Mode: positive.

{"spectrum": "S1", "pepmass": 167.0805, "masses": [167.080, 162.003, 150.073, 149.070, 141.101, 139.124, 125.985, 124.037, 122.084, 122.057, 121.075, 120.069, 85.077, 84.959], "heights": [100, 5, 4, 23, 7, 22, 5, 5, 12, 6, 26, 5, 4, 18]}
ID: Ion formula C8H11N2O2+; adduct and structure open. This scan alone may not settle the call. Retention time: 1.4 min.

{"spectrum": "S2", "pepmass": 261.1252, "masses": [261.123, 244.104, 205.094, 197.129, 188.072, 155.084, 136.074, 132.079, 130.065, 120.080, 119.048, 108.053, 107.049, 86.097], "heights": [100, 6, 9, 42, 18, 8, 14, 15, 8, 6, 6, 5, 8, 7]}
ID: Ion formula probably C14H17N2O3+. This scan alone may not settle the call. Retention time: 1.3 min.

{"spectrum": "S3", "pepmass": 261.1245, "masses": [261.124, 233.126, 216.112, 205.098, 197.130, 188.070, 155.082, 154.075, 147.044, 146.060, 136.076, 132.081, 107.050, 85.039], "heights": [100, 14, 9, 22, 45, 28, 15, 16, 15, 15, 47, 16, 28, 9], "label": ["C14H17N2O3+ precursor", "", "", "C11H13N2O2+ (loss of C3H4O)", "", "C11H10NO2+ (loss of C3H7NO)", "", "", "C9H7O2+", "C9H8NO+", "C8H10NO+", "C9H10N+", "C7H7O+", "C3H5N2O+"]}
ID: [M+H]+ of C14H16N2O3; probably cyclo(tyrosyl-prolyl), O=C1NC(Cc2ccc(O)cc2)C(=O)N2CCCC12 or a near isomer. This scan alone may not settle the call. Retention time: 1.4 min.
Possible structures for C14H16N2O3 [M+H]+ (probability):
cyclo(tyrosyl-prolyl), O=C1NC(Cc2ccc(O)cc2)C(=O)N2CCCC12, p=72%
O=C1NC2CCCN(C2=O)C1Cc1ccc(O)cc1, p=4%
other, p=24%

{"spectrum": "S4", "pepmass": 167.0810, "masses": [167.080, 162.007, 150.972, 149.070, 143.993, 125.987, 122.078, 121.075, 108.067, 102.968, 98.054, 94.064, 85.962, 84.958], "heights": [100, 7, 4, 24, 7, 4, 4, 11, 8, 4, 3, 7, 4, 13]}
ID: C8H11N2O2+; most likely C8H10N2O2 as [M+H]+. No structure assigned. Retention time: 1.4 min.

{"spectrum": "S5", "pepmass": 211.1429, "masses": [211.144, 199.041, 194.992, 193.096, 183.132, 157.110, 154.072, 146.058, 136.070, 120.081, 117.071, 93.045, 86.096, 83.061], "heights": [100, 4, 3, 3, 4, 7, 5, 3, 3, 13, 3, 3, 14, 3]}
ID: Ion formula C11H19N2O2+; adduct and structure open. This scan alone may not settle the call. Retention time: 1.2 min.

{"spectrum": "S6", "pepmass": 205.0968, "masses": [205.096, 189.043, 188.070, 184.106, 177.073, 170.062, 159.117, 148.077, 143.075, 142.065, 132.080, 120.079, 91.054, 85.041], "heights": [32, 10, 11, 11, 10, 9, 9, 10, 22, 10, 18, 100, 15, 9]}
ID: C11H13N2O2+; most likely C11H12N2O2 as [M+H]+. No structure assigned. Some main peaks are unassigned, so the spectrum may be mixed. Retention time: 1.4 min.

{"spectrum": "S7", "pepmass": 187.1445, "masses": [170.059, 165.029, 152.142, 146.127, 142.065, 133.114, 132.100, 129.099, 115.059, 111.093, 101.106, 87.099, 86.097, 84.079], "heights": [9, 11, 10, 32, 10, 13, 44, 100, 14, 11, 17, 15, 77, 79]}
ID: Ion formula C9H19N2O2+; adduct and structure open. This scan alone may not settle the call. Some main peaks are unassigned, so the spectrum may be mixed. Retention time: 1.3 min.

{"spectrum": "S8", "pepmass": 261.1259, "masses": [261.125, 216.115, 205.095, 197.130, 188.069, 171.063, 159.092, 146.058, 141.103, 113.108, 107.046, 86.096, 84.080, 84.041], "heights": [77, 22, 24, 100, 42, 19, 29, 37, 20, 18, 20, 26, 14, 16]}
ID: Ion formula probably C11H21N2O3S+. This scan alone may not settle the call. Retention time: 1.3 min.

{"spectrum": "S9", "pepmass": 417.1784, "masses": [417.179, 415.251, 320.127, 303.100, 285.146, 284.140, 256.143, 222.089, 173.093, 159.090, 144.083, 136.075, 132.082, 86.096], "heights": [100, 36, 85, 66, 22, 91, 60, 28, 22, 66, 25, 37, 38, 49], "label": ["C20H25N4O6+ precursor", "", "", "C18H13N3O2+•", "", "", "C15H18N3O+", "", "C10H11N3+•", "", "", "C8H10NO+", "", "C5H12N+"]}
ID: [M+H]+ of C20H24N4O6; probably O=C(O)CC(NC(=O)C(Cc1c[nH]c2ccccc12)NC(=O)C1CCCN1)C(=O)O or a near isomer. This scan alone may not settle the call. Retention time: 1.4 min.
Possible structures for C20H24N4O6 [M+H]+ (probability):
O=C(O)CC(NC(=O)C(Cc1c[nH]c2ccccc12)NC(=O)C1CCCN1)C(=O)O, p=71%
other, p=29%

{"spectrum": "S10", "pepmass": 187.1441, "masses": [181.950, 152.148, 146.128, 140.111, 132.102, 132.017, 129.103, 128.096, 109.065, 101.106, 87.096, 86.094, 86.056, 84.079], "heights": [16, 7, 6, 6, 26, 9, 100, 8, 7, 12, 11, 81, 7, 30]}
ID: Ion formula C9H19N2O2+; adduct and structure open. This scan alone may not settle the call. Retention time: 1.2 min.

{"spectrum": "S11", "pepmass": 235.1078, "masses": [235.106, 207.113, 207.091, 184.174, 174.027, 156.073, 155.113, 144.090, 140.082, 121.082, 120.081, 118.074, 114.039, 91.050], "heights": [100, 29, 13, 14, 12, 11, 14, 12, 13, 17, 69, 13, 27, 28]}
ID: C12H15N2O3+; most likely C12H14N2O3 as [M+H]+. No structure assigned. Retention time: 1.3 min.

{"spectrum": "S12", "pepmass": 187.1445, "masses": [181.957, 175.056, 174.054, 163.935, 146.134, 146.060, 132.102, 132.072, 130.109, 129.102, 128.026, 109.062, 86.096, 84.081], "heights": [8, 6, 8, 7, 9, 12, 30, 6, 6, 100, 11, 7, 93, 41], "label": ["", "", "", "", "", "", "C6H14NO2+ (loss of C3H5N)", "", "", "C6H13N2O+ (loss of C3H6O)", "", "", "C5H12N+", "C5H10N+"]}
ID: C9H19N2O2+; most likely C9H18N2O2 as [M+H]+. No structure assigned. This scan alone may not settle the call. Retention time: 1.3 min.

{"spectrum": "S13", "pepmass": 378.2018, "masses": [279.136, 263.138, 236.150, 235.142, 181.092, 173.089, 137.083, 136.076, 129.103, 120.076, 119.048, 116.070, 86.096, 84.067], "heights": [31, 88, 14, 90, 8, 8, 13, 100, 9, 9, 21, 79, 9, 9], "label": ["C17H17N3O+•", "C14H19N2O3+", "C10H22NO5+", "C13H19N2O2+", "", "", "C8H11NO+•", "C8H10NO+", "C6H13N2O+", "C3H10N3O2+", "C8H7O+", "C5H10NO2+", "C5H12N+", ""]}
ID: [M+H]+ of C19H27N3O5; a weak lead is Tyr-Val-Pro, CC(C)C(NC(=O)C(N)Cc1ccc(O)cc1)C(=O)N1CCCC1C(=O)O or something close to it. Likely class: Carboxylic acids and derivatives. Retention time: 1.4 min.
Possible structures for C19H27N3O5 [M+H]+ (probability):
Tyr-Val-Pro, CC(C)C(NC(=O)C(N)Cc1ccc(O)cc1)C(=O)N1CCCC1C(=O)O, p=67%
Val-Tyr-Pro, CC(C)C(N)C(=O)NC(Cc1ccc(O)cc1)C(=O)N1CCCC1C(=O)O, p=12%
other, p=21%

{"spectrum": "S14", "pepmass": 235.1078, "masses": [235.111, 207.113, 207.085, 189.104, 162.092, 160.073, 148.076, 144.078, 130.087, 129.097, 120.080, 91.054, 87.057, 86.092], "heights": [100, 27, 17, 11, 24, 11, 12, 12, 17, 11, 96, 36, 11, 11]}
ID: Mass differences fit CO to 207.113. Tentative formulas, best first: C12H15N2O3+ (51% of fragment height). If right, neutral C12H14N2O3, [M+H]+. Under C12H15N2O3+: fragments: 207.113 C11H15N2O2+, 162.092 C10H12NO+, 148.076 C9H10NO+, 130.087 C6H12NO2+, 120.080 C8H10N+, 91.054 C7H7+. Retention time: 1.3 min.

{"spectrum": "S15", "pepmass": 245.1858, "masses": [245.185, 227.174, 199.183, 166.962, 154.067, 146.057, 132.098, 129.107, 124.078, 120.085, 115.053, 110.072, 87.097, 86.096], "heights": [26, 2, 11, 2, 2, 3, 4, 4, 2, 4, 2, 3, 3, 100], "label": ["C12H25N2O3+ precursor", "", "", "", "", "", "", "", "", "", "", "", "", "C5H12N+"]}
ID: C12H25N2O3+; most likely C12H24N2O3 as [M+H]+. No structure assigned. Likely class: Carboxylic acids and derivatives. This scan alone may not settle the call. Retention time: 1.4 min.
Possible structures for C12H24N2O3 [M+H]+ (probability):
Leucylleucine, CC(C)CC(N)C(=O)NC(CC(C)C)C(=O)O, p=23%
H-Leu-Ile-OH, CCC(C)C(NC(=O)C(N)CC(C)C)C(=O)O, p=5%
other, p=72%

{"spectrum": "S16", "pepmass": 167.0809, "masses": [167.081, 149.070, 141.964, 140.086, 139.126, 139.075, 125.985, 122.079, 121.075, 120.081, 108.068, 98.098, 84.958, 80.050], "heights": [100, 37, 8, 6, 16, 6, 8, 16, 45, 7, 5, 6, 10, 7], "label": ["C8H11N2O2+ precursor", "C8H9N2O+ (loss of H2O)", "", "", "", "", "", "", "C7H9N2+ (loss of CH2O2)", "", "C6H8N2+•", "", "", "C5H6N+ (loss of C3H5NO2)"]}
ID: C8H11N2O2+; most likely C8H10N2O2 as [M+H]+. No structure assigned. This scan alone may not settle the call. Retention time: 1.4 min.

{"spectrum": "S17", "pepmass": 261.1241, "masses": [261.123, 233.125, 216.113, 205.094, 197.129, 188.105, 188.069, 170.060, 155.083, 154.077, 136.075, 130.064, 107.047, 86.094], "heights": [100, 8, 8, 17, 44, 10, 33, 12, 11, 10, 32, 8, 18, 9], "label": ["C14H17N2O3+ precursor", "", "", "", "", "C12H14NO+ (loss of C2H3NO2)", "C11H10NO2+ (loss of C3H7NO)", "C11H8NO+ (loss of C3H9NO2)", "", "C12H10+•", "C8H10NO+", "C9H8N+", "", ""]}
ID: Ion formula C14H17N2O3+; adduct and structure open. Retention time: 1.3 min.

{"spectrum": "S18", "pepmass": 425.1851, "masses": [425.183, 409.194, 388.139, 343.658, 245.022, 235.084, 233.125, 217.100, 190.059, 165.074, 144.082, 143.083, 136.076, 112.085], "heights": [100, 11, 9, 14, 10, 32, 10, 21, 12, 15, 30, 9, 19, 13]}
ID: Small ions: 136.076 C8H10NO+. Often a marker: 136.076 (tyrosine immonium); isomers are possible. Retention time: 1.3 min.

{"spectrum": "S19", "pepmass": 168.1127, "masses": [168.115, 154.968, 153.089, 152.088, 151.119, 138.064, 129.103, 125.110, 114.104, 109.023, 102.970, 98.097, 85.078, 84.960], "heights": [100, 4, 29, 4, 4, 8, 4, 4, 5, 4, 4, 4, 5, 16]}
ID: Small ions: 129.103 C6H13N2O+, 98.097 C6H12N+. Retention time: 1.2 min.

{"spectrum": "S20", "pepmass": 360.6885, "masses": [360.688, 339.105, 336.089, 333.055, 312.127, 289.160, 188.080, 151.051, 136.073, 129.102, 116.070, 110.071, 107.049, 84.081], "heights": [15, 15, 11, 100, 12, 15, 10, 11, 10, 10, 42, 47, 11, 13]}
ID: Small ions: 116.070 C5H10NO2+, 84.081 C5H10N+. Retention time: 1.5 min.

{"spectrum": "S21", "pepmass": 457.2455, "masses": [341.258, 280.108, 262.126, 261.123, 229.160, 198.130, 197.130, 183.148, 155.081, 154.073, 136.074, 107.048, 86.095, 84.081], "heights": [4, 3, 9, 100, 4, 3, 45, 4, 8, 10, 22, 10, 3, 5], "label": ["C22H33N2O+", "", "", "C14H17N2O3+", "", "", "", "", "C7H11N2O2+", "C7H10N2O2+•", "C8H10NO+", "C7H7O+", "", "C5H10N+"]}
ID: [M+H]+ of C24H32N4O5; a weak lead is Mabetailiamide, CC(C)C1NC(=O)C2CCCN2C(=O)C(Cc2ccc(O)cc2)NC(=O)C2CCCN2C1=O or something close to it. Likely class: Carboxylic acids and derivatives. Retention time: 1.5 min.
Possible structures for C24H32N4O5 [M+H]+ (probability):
Mabetailiamide, CC(C)C1NC(=O)C2CCCN2C(=O)C(Cc2ccc(O)cc2)NC(=O)C2CCCN2C1=O, p=57%
other, p=43%

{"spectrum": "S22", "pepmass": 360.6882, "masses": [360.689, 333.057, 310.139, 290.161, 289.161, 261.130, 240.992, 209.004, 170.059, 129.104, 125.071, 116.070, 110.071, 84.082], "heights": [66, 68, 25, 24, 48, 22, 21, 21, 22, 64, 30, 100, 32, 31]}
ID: Small ions: 125.071 C6H9N2O+, 116.070 C5H10NO2+. Retention time: 1.5 min.

{"spectrum": "S23", "pepmass": 378.2022, "masses": [279.133, 263.137, 252.122, 236.148, 235.144, 215.139, 173.102, 173.084, 169.136, 137.078, 136.075, 120.077, 119.053, 116.070], "heights": [23, 40, 6, 11, 95, 6, 6, 8, 14, 12, 100, 17, 11, 80], "label": ["C14H19N2O4+ (loss of C5H9NO)", "C14H19N2O3+", "C13H18NO4+", "", "C13H19N2O2+", "C10H19N2O3+", "", "", "", "", "C8H10NO+", "C3H10N3O2+", "", "C5H10NO2+"]}
ID: [M+H]+ of C19H27N3O5; a weak lead is Tyr-Val-Pro, CC(C)C(NC(=O)C(N)Cc1ccc(O)cc1)C(=O)N1CCCC1C(=O)O or something close to it. Likely class: Carboxylic acids and derivatives. Retention time: 1.4 min.
Possible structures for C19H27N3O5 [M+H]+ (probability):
Val-Tyr-Pro, CC(C)C(N)C(=O)NC(Cc1ccc(O)cc1)C(=O)N1CCCC1C(=O)O, p=27%
Tyr-Val-Pro, CC(C)C(NC(=O)C(N)Cc1ccc(O)cc1)C(=O)N1CCCC1C(=O)O, p=20%
other, p=53%

{"spectrum": "S24", "pepmass": 457.2453, "masses": [262.128, 261.123, 233.129, 198.129, 197.128, 188.106, 169.133, 155.081, 154.075, 136.076, 124.115, 107.048, 84.081], "heights": [12, 100, 4, 5, 34, 2, 3, 5, 8, 19, 4, 5, 2], "label": ["", "C14H17N2O3+", "", "C14H16N+", "C10H17N2O2+", "", "", "C7H11N2O2+", "", "C8H10NO+", "", "C7H7O+", ""]}
ID: [M+H]+ of C24H32N4O5; a weak lead is Mabetailiamide, CC(C)C1NC(=O)C2CCCN2C(=O)C(Cc2ccc(O)cc2)NC(=O)C2CCCN2C1=O or something close to it. Likely class: Carboxylic acids and derivatives. Retention time: 1.5 min.
Possible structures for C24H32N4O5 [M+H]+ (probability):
Mabetailiamide, CC(C)C1NC(=O)C2CCCN2C(=O)C(Cc2ccc(O)cc2)NC(=O)C2CCCN2C1=O, p=59%
other, p=41%

{"spectrum": "S25", "pepmass": 235.1079, "masses": [235.108, 213.041, 211.115, 207.113, 207.056, 170.049, 144.085, 139.081, 138.089, 121.087, 120.080, 111.045, 92.058, 86.068], "heights": [100, 9, 9, 34, 10, 10, 25, 10, 9, 17, 100, 9, 10, 12], "label": ["C12H15N2O3+ precursor", "", "", "C11H15N2O2+ (loss of CO)", "", "", "", "", "", "", "C8H10N+", "", "", ""]}
ID: C12H15N2O3+; most likely C12H14N2O3 as [M+H]+. No structure assigned. Retention time: 1.3 min.
Possible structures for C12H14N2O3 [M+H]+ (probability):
CYCLO(-PHE-SER), O=C1NC(Cc2ccccc2)C(=O)NC1CO, p=14%
other, p=86%

{"spectrum": "S26", "pepmass": 378.2033, "masses": [378.202, 355.161, 279.135, 263.138, 236.151, 235.145, 197.130, 173.092, 169.134, 137.076, 136.075, 129.102, 119.049, 116.069], "heights": [6, 6, 22, 48, 12, 100, 16, 7, 18, 6, 80, 6, 9, 78], "label": ["C19H28N3O5+ precursor", "", "", "C14H19N2O3+", "", "C13H19N2O2+", "C15H17+", "C7H13N2O3+", "C9H17N2O+", "", "C8H10NO+", "C6H13N2O+", "C8H7O+", "C5H10NO2+"]}
ID: [M+H]+ of C19H27N3O5; a weak lead is Tyr-Val-Pro, CC(C)C(NC(=O)C(N)Cc1ccc(O)cc1)C(=O)N1CCCC1C(=O)O or something close to it. Likely class: Carboxylic acids and derivatives. Retention time: 1.4 min.
Possible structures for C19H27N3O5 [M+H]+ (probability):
Tyr-Val-Pro, CC(C)C(NC(=O)C(N)Cc1ccc(O)cc1)C(=O)N1CCCC1C(=O)O, p=67%
Val-Tyr-Pro, CC(C)C(N)C(=O)NC(Cc1ccc(O)cc1)C(=O)N1CCCC1C(=O)O, p=12%
other, p=21%

{"spectrum": "S27", "pepmass": 205.0970, "masses": [205.097, 189.073, 188.069, 187.066, 177.104, 169.087, 160.081, 144.093, 132.081, 120.081, 118.055, 114.041, 103.052, 101.032], "heights": [100, 10, 29, 8, 18, 7, 10, 9, 37, 85, 8, 10, 22, 21], "label": ["C11H13N2O2+ precursor", "", "C11H10NO2+ (loss of NH3)", "", "", "", "", "", "C9H10N+ (loss of C2H3NO2)", "C8H10N+ (loss of C3H3NO2)", "", "", "", ""]}
ID: C11H13N2O2+; most likely C11H12N2O2 as [M+H]+. No structure assigned. Retention time: 1.4 min.
Possible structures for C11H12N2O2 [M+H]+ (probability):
O=C1CNC(=O)C(Cc2ccccc2)N1, p=9%
3-benzylpiperazine-2,6-dione, O=C1CNC(Cc2ccccc2)C(=O)N1, p=3%
other, p=88%

{"spectrum": "S28", "pepmass": 457.2453, "masses": [280.100, 262.131, 261.124, 229.156, 203.107, 198.131, 197.129, 155.081, 154.073, 137.080, 136.077, 129.102, 107.049, 84.080], "heights": [5, 20, 100, 5, 6, 9, 54, 7, 8, 7, 14, 8, 8, 12], "label": ["", "C14H18N2O3+•", "C14H17N2O3+", "C11H21N2O3+", "C13H15O2+", "", "C10H17N2O2+", "C7H11N2O2+", "", "", "", "C6H13N2O+", "C7H7O+", "C5H10N+"]}
ID: [M+H]+ of C24H32N4O5; a weak lead is Mabetailiamide, CC(C)C1NC(=O)C2CCCN2C(=O)C(Cc2ccc(O)cc2)NC(=O)C2CCCN2C1=O or something close to it. Likely class: Carboxylic acids and derivatives. Retention time: 1.5 min.
Possible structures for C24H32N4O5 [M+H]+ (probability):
Mabetailiamide, CC(C)C1NC(=O)C2CCCN2C(=O)C(Cc2ccc(O)cc2)NC(=O)C2CCCN2C1=O, p=56%
other, p=44%

{"spectrum": "S29", "pepmass": 319.1402, "masses": [319.141, 278.132, 277.130, 273.136, 259.115, 231.123, 214.098, 172.085, 165.072, 164.070, 156.076, 122.059, 110.071, 80.048], "heights": [68, 7, 60, 13, 5, 39, 14, 6, 6, 24, 12, 100, 22, 5], "label": ["C15H19N4O4+ precursor", "", "", "", "", "C12H15N4O+ (loss of C3H4O3)", "", "C10H10N3+", "", "C9H10NO2+", "C6H10N3O2+", "C7H8NO+", "C5H8N3+", ""]}
ID: C15H19N4O4+; most likely C15H18N4O4 as [M+H]+. No structure assigned. Likely class: Carboxylic acids and derivatives. Retention time: 1.2 min.
Possible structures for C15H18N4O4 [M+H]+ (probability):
CC(=O)c1cccn1CCC(=O)NC(Cc1cnc[nH]1)C(=O)O (in silico), p=17%
other, p=83%

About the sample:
Source given for the study: Homo sapiens
Acquired on: maXis
Study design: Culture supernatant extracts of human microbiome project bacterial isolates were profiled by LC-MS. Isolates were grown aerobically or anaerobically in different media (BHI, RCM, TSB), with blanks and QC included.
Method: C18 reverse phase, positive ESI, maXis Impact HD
Strain: Bacteroides vulgatus CL09T03C04
Material: culture supernatant
Medium: reinforced clostridial medium
Extract: SPE, 100% methanol elution
Setting: anaerobic
Dataset: HMP cultures full set
